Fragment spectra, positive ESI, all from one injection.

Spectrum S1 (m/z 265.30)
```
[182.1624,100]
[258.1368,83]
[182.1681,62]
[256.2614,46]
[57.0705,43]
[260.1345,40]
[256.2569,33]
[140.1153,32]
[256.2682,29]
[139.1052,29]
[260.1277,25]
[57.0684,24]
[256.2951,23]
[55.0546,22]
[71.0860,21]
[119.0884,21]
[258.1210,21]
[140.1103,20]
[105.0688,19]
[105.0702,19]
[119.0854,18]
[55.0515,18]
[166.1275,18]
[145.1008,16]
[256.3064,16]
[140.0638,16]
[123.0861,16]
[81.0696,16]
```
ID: Fragments with one fitting formula: 55.0546 C4H7+. No formula scored well. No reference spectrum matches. RT = 828 s

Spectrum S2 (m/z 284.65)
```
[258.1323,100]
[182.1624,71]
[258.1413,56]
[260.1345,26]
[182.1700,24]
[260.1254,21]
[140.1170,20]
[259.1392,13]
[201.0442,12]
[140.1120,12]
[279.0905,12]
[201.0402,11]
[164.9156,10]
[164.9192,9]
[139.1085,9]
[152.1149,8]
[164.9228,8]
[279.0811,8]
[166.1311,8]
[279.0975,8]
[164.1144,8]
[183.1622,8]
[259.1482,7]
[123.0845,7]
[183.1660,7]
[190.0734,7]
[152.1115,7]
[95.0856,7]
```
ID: No formula scored well. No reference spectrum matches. RT = 828 s

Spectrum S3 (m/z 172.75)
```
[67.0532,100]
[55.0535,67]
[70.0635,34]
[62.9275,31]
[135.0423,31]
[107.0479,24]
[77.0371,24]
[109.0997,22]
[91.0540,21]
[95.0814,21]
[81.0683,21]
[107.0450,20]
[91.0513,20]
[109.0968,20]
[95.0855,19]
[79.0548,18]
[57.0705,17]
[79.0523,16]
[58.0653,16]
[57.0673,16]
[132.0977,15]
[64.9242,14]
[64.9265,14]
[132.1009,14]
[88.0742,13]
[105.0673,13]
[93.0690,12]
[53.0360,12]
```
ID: No formula scored well. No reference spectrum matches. RT = 829 s

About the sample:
Organism listed for the study: Water
Study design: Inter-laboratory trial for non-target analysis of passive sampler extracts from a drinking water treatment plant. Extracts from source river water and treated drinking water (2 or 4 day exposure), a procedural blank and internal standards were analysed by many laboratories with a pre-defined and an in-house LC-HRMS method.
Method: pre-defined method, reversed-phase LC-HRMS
Material: drinking water passive sampler extract
Keywords: Network
